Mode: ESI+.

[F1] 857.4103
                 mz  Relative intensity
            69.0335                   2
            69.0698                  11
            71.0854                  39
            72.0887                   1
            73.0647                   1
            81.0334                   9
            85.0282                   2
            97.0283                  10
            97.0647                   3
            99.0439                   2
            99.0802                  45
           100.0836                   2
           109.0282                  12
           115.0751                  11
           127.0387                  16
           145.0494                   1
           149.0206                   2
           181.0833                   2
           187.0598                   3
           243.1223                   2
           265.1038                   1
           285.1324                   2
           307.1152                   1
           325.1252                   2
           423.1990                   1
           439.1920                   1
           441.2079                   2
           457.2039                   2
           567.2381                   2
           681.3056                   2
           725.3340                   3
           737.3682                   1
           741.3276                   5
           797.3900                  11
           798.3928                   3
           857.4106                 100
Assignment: Tentative composition C40H66NaO18+. This ion alone may not settle the call. (p = 0.72). Observed at 415 s.
Peak assignments: 857.4106 C40H66NaO18+ precursor | 797.3900 C38H62NaO16+ loss of C2H4O2 | 741.3276 C34H54NaO16+ loss of C6H12O2 | 725.3340 C34H54NaO15+ loss of C6H12O3 | 681.3056 C32H50NaO14+ loss of C8H16O4 | 567.2381 C26H40NaO12+ | 457.2039 C20H34NaO10+ | 441.2079 C20H34NaO9+ | 325.1252 C14H22NaO7+ | 243.1223 C12H19O5+ | 187.0598 C8H11O5+ | 149.0206 C6H6NaO3+ | 127.0387 C6H7O3+ | 115.0751 C6H11O2+ | 109.0282 C6H5O2+ | 99.0802 C6H11O+ | 99.0439 C5H7O2+ | 97.0647 C6H9O+ | 97.0283 C5H5O2+ | 85.0282 C4H5O2+ | 81.0334 C5H5O+ | 71.0854 C5H11+ | 69.0698 C5H9+ | 69.0335 C4H5O+

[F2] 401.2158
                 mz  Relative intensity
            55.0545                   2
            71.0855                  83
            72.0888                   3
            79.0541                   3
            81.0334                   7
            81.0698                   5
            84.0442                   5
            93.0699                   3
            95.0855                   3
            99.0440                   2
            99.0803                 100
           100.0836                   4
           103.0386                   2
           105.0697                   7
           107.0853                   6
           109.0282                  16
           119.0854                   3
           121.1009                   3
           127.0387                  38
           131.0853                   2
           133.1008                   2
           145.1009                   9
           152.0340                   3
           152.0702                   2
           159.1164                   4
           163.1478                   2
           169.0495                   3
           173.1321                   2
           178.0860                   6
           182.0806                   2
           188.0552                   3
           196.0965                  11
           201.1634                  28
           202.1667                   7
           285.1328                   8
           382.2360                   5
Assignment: Likely formula C20H32O8 ([M+H]+, ion C20H33O8+). (p = 0.74). Observed at 416 s.
Peak assignments: 285.1328 C14H21O6+ loss of C6H12O2 | 201.1634 C15H21+ | 159.1164 C12H15+ | 145.1009 C11H13+ | 127.0387 C6H7O3+ | 109.0282 C6H5O2+ | 107.0853 C8H11+ | 105.0697 C8H9+ | 99.0803 C6H11O+ | 81.0698 C6H9+ | 81.0334 C5H5O+ | 71.0855 C5H11+

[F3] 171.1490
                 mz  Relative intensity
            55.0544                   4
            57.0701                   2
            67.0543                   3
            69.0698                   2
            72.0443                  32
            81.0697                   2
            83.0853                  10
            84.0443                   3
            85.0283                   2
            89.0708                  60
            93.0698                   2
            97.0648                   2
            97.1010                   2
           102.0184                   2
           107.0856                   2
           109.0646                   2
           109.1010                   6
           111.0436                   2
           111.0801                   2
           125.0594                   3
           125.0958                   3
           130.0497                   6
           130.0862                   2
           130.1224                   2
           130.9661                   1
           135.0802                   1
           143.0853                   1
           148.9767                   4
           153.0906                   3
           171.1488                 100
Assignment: Tentatively 3-Cyclohexyl-1,1-dimethylurea, CN(C)C(=O)NC1CCCCC1 (C9H18N2O, [M+H]+). (p = 0.63). Observed at 406 s.
Peak assignments: 171.1488 C9H19N2O+ precursor | 125.0958 C8H13O+ loss of CH6N2 | 109.1010 C8H13+ loss of CH6N2O | 93.0698 C7H9+ loss of C2H10N2O | 89.0708 C3H9N2O+ loss of C6H10 | 84.0443 C4H6NO+ loss of C5H13N | 83.0853 C6H11+ loss of C3H8N2O | 72.0443 C3H6NO+ loss of C6H13N | 67.0543 C5H7+ loss of C4H12N2O | 55.0544 C4H7+ loss of C5H12N2O
Chance of each structure for C9H18N2O [M+H]+: 3-Cyclohexyl-1,1-dimethylurea, CN(C)C(=O)NC1CCCCC1, p=0.63 | not listed, p=0.37

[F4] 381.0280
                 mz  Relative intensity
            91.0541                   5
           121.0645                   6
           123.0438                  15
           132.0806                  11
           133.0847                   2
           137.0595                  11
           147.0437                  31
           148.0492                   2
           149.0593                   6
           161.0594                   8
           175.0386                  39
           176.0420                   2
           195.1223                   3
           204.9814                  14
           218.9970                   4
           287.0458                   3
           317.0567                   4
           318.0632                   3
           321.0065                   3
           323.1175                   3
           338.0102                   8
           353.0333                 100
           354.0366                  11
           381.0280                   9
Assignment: Tentative composition C18H15Cl2O5+. (p = 0.65). Observed at 416 s.
Peak assignments: 381.0280 C18H15Cl2O5+ precursor | 353.0333 C17H15Cl2O4+ loss of CO | 204.9814 C8H7Cl2O2+ loss of C10H8O3 | 175.0386 C10H7O3+ | 161.0594 C10H9O2+ | 149.0593 C9H9O2+ | 147.0437 C9H7O2+ | 137.0595 C8H9O2+ | 123.0438 C7H7O2+ | 121.0645 C8H9O+ | 91.0541 C7H7+

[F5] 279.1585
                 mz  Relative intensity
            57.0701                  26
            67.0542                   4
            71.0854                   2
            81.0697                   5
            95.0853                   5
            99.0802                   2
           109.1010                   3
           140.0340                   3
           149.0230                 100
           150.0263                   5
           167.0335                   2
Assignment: [M+H]+ of C16H22O4; a weak lead is Dibutyl phthalate, CCCCOC(=O)c1ccccc1C(=O)OCCCC or something close to it. (p = 0.65). Observed at 414 s.
Peak assignments: 149.0230 C8H5O3+ loss of C8H18O | 95.0853 C7H11+ loss of C9H12O4 | 81.0697 C6H9+ loss of C10H14O4 | 57.0701 C4H9+
Chance of each structure for C16H22O4 [M+H]+: Dibutyl phthalate, CCCCOC(=O)c1ccccc1C(=O)OCCCC, p=0.65 | Diisobutyl phthalate, CC(C)COC(=O)c1ccccc1C(=O)OCC(C)C, p=0.06 | not listed, p=0.29

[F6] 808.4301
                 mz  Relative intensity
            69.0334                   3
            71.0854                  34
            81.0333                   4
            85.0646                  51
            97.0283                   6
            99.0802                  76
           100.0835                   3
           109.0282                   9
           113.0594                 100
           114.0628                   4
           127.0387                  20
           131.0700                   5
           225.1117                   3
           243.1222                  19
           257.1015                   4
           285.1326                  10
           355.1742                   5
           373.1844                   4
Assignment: Tentative composition C38H66NO17+. (p = 0.63). Observed at 405 s.
Peak assignments: 355.1742 C18H27O7+ | 285.1326 C14H21O6+ | 257.1015 C12H17O6+ | 243.1222 C12H19O5+ | 131.0700 C6H11O3+ | 127.0387 C6H7O3+ | 113.0594 C6H9O2+ | 109.0282 C6H5O2+ | 99.0802 C6H11O+ | 97.0283 C5H5O2+ | 85.0646 C5H9O+ | 81.0333 C5H5O+ | 71.0854 C5H11+

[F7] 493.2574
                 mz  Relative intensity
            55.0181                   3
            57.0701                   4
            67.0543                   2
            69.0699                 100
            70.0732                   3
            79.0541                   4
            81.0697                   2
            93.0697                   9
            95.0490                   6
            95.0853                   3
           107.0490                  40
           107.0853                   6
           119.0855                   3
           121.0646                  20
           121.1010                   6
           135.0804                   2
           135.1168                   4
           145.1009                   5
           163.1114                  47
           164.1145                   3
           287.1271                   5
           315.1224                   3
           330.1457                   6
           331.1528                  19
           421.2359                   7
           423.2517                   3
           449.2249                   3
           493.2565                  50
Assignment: Tentative formulas, best first: C30H37O6+ (score 0.81, explains 95%). If C30H37O6+: fragment formulas: 421.2359 C27H33O4+, 331.1528 C19H23O5+, 287.1271 C17H19O4+, 163.1114 C11H15O+, 145.1009 C11H13+, 135.1168 C10H15+, 121.1010 C9H13+, 121.0646 C8H9O+, 107.0853 C8H11+, 107.0490 C7H7O+, 95.0490 C6H7O+, 93.0697 C7H9+, 79.0541 C6H7+, 69.0699 C5H9+. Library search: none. Observed at 407 s.

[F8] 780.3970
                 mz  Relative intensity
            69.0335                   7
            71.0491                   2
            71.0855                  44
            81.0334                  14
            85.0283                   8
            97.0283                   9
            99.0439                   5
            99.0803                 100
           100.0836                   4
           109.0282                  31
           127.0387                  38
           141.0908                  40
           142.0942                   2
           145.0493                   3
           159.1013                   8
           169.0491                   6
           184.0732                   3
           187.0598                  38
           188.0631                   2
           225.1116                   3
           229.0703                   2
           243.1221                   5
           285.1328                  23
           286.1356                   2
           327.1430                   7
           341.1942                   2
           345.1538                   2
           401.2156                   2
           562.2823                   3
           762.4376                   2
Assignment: Tentative composition C36H62NO17+. (p = 0.56). Observed at 410 s.
Peak assignments: 327.1430 C16H23O7+ | 285.1328 C14H21O6+ | 243.1221 C12H19O5+ | 187.0598 C8H11O5+ | 169.0491 C8H9O4+ | 159.1013 C8H15O3+ | 141.0908 C8H13O2+ | 127.0387 C6H7O3+ | 109.0282 C6H5O2+ | 99.0803 C6H11O+ | 99.0439 C5H7O2+ | 97.0283 C5H5O2+ | 85.0283 C4H5O2+ | 81.0334 C5H5O+ | 71.0855 C5H11+ | 69.0335 C4H5O+

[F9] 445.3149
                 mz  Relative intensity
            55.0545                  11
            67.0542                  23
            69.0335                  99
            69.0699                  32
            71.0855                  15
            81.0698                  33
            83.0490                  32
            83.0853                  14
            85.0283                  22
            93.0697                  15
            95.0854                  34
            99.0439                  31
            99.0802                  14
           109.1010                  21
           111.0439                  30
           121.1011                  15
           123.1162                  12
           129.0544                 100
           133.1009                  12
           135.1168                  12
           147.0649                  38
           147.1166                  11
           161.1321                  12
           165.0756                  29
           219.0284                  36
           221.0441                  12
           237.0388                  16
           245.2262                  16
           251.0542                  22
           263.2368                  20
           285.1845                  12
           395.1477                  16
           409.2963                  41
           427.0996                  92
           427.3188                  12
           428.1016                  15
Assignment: A weak lead: FA 18:2 ester of mannitol, C24H44O7, [M+H]+. (p = 0.51). Observed at 407 s.
Peak assignments: 263.2368 C18H31O+ loss of C6H14O6 | 165.0756 C6H13O5+ | 161.1321 C12H17+ | 147.1166 C11H15+ | 147.0649 C6H11O4+ | 135.1168 C10H15+ | 133.1009 C10H13+ | 129.0544 C6H9O3+ | 123.1162 C9H15+ | 121.1011 C9H13+ | 111.0439 C6H7O2+ | 109.1010 C8H13+ | 99.0802 C6H11O+ | 99.0439 C5H7O2+ | 95.0854 C7H11+ | 93.0697 C7H9+ | 85.0283 C4H5O2+ | 83.0853 C6H11+ | 83.0490 C5H7O+ | 81.0698 C6H9+ | 71.0855 C5H11+ | 69.0699 C5H9+ | 69.0335 C4H5O+ | 67.0542 C5H7+ | 55.0545 C4H7+

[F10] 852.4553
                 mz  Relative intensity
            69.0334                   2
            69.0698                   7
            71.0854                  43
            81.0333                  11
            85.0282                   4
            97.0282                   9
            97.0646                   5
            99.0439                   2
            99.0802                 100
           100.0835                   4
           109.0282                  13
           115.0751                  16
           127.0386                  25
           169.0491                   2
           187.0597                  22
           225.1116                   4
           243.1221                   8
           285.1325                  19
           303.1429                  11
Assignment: Tentative composition C40H70NO18+. This ion alone may not settle the call. (p = 0.58). Observed at 415 s.
Peak assignments: 303.1429 C14H23O7+ | 285.1325 C14H21O6+ | 243.1221 C12H19O5+ | 187.0597 C8H11O5+ | 127.0386 C6H7O3+ | 115.0751 C6H11O2+ | 109.0282 C6H5O2+ | 99.0802 C6H11O+ | 97.0646 C6H9O+ | 97.0282 C5H5O2+ | 85.0282 C4H5O2+ | 81.0333 C5H5O+ | 71.0854 C5H11+ | 69.0698 C5H9+

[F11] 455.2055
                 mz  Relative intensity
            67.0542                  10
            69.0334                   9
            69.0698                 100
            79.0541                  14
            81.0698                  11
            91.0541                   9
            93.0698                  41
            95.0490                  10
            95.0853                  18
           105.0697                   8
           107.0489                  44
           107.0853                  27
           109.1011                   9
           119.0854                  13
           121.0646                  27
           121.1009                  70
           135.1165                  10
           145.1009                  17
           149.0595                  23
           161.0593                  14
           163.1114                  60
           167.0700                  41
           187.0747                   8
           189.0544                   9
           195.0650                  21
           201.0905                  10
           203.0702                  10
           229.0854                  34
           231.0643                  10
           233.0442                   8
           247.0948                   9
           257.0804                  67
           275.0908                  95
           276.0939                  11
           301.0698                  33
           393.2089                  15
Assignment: Likely formula C26H30O7 ([M+H]+, ion C26H31O7+). (p = 0.89). Observed at 408 s.
Peak assignments: 301.0698 C16H13O6+ loss of C10H18O | 275.0908 C15H15O5+ loss of C11H16O2 | 257.0804 C15H13O4+ loss of C11H18O3 | 233.0442 C12H9O5+ | 231.0643 C13H11O4+ | 229.0854 C14H13O3+ | 203.0702 C12H11O3+ | 201.0905 C13H13O2+ | 195.0650 C10H11O4+ | 189.0544 C11H9O3+ | 187.0747 C12H11O2+ | 167.0700 C9H11O3+ | 163.1114 C11H15O+ | 161.0593 C10H9O2+ | 149.0595 C9H9O2+ | 145.1009 C11H13+ | 135.1165 C10H15+ | 121.1009 C9H13+ | 121.0646 C8H9O+ | 119.0854 C9H11+ | 109.1011 C8H13+ | 107.0853 C8H11+ | 107.0489 C7H7O+ | 105.0697 C8H9+ | 95.0853 C7H11+ | 95.0490 C6H7O+ | 93.0698 C7H9+ | 91.0541 C7H7+ | 81.0698 C6H9+ | 79.0541 C6H7+ | 69.0698 C5H9+ | 69.0334 C4H5O+ | 67.0542 C5H7+
Chance of each structure for C26H30O7 [M+H]+: Bulgarialactone D, CCC(C)C=CC=CC=CC(=O)C=C(O)C1=C2CC3=C(COC(CO)C3)C(=O)C2(C)OC1=O, p=0.38 | not listed, p=0.62

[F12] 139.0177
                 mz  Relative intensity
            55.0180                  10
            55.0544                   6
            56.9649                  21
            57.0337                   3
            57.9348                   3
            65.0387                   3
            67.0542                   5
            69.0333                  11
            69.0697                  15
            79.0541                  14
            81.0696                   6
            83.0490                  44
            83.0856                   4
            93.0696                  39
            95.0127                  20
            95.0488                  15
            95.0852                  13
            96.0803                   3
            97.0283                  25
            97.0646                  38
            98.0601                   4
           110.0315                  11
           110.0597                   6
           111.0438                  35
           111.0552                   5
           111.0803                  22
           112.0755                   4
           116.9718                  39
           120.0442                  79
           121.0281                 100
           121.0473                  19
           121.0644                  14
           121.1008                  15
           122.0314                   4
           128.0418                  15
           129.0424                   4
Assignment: Probably not a sample metabolite as such: calcium adduct ion, CaC4H7N2O+. This scan alone may not settle the call. (p = 0.77). Observed at 418 s.

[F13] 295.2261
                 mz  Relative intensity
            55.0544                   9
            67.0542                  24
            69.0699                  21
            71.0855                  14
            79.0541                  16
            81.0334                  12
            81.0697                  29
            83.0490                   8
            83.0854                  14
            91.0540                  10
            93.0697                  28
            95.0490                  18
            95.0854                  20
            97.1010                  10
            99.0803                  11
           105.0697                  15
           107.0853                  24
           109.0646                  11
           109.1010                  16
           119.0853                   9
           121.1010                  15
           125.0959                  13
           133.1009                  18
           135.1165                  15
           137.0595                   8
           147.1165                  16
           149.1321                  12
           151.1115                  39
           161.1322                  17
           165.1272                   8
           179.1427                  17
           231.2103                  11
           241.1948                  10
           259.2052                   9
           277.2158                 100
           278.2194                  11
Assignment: A weak lead: FA 18:3;O, C18H30O3, [M+H]+. (p = 0.56). Observed at 414 s.
Peak assignments: 277.2158 C18H29O2+ loss of H2O | 259.2052 C18H27O+ loss of 2 H2O | 241.1948 C18H25+ loss of 3 H2O | 231.2103 C17H27+ loss of CH2O2 + H2O | 179.1427 C12H19O+ loss of C6H12O2 | 165.1272 C11H17O+ loss of C7H14O2 | 161.1322 C12H17+ loss of C6H14O3 | 151.1115 C10H15O+ loss of C8H16O2 | 149.1321 C11H17+ loss of C7H14O3 | 147.1165 C11H15+ loss of C7H16O3 | 137.0595 C8H9O2+ loss of C10H22O | 135.1165 C10H15+ loss of C8H16O3 | 133.1009 C10H13+ loss of C8H18O3 | 125.0959 C8H13O+ loss of C10H18O2 | 121.1010 C9H13+ loss of C9H18O3 | 119.0853 C9H11+ loss of C9H20O3 | 109.1010 C8H13+ loss of C10H18O3 | 109.0646 C7H9O+ loss of C11H22O2 | 107.0853 C8H11+ loss of C10H20O3 | 105.0697 C8H9+ loss of C10H22O3 | 99.0803 C6H11O+ loss of C12H20O2 | 97.1010 C7H13+ loss of C11H18O3 | 95.0854 C7H11+ | 95.0490 C6H7O+ | 93.0697 C7H9+ | 91.0540 C7H7+ | 83.0854 C6H11+ | 83.0490 C5H7O+ | 81.0697 C6H9+ | 81.0334 C5H5O+ | 79.0541 C6H7+ | 71.0855 C5H11+ | 69.0699 C5H9+ | 67.0542 C5H7+ | 55.0544 C4H7+

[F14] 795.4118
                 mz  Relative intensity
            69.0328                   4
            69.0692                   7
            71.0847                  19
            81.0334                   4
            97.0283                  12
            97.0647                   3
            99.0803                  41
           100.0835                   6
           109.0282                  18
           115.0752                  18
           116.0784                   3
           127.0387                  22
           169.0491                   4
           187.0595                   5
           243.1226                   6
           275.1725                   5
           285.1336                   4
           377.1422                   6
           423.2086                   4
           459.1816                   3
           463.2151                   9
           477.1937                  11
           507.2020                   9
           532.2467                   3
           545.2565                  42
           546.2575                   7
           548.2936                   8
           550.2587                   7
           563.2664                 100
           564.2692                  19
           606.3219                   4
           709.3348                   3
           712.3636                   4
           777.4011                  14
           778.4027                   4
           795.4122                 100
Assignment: Neutral losses: H2O to 777.4011. Fragments with one fitting formula: 127.0387 C6H7O3+, 115.0752 C6H11O2+, 109.0282 C6H5O2+, 99.0803 C6H11O+, 97.0283 C5H5O2+, 69.0692 C5H9+. No formula scored well. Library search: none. Observed at 407 s.

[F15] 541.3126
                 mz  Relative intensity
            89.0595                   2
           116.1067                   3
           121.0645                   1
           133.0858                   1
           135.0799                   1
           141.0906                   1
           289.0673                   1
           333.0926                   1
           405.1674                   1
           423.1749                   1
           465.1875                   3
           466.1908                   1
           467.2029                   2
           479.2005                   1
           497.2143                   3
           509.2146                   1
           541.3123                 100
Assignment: Composition C30H46NaO7+; not identified further. This scan alone may not settle the call. Observed at 409 s.

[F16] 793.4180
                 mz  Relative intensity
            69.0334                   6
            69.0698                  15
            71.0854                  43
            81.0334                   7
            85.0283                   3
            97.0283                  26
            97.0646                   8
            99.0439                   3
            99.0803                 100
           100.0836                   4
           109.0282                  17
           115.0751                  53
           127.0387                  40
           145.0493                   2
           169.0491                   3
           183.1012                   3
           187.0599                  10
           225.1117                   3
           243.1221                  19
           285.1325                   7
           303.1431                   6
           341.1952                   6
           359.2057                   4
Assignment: Tentative composition C38H65O17+. This ion alone may not settle the call. (p = 0.62). Observed at 408 s.
Peak assignments: 359.2057 C18H31O7+ | 341.1952 C18H29O6+ | 303.1431 C14H23O7+ | 285.1325 C14H21O6+ | 243.1221 C12H19O5+ | 187.0599 C8H11O5+ | 127.0387 C6H7O3+ | 115.0751 C6H11O2+ | 109.0282 C6H5O2+ | 99.0803 C6H11O+ | 97.0646 C6H9O+ | 97.0283 C5H5O2+ | 81.0334 C5H5O+ | 71.0854 C5H11+ | 69.0698 C5H9+ | 69.0334 C4H5O+

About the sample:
Sample origin: Alternaria
Instrument: Q Exactive
This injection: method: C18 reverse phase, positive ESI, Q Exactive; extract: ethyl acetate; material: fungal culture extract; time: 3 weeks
Data set: Chemical and Genetic Fungal Diversity
Repository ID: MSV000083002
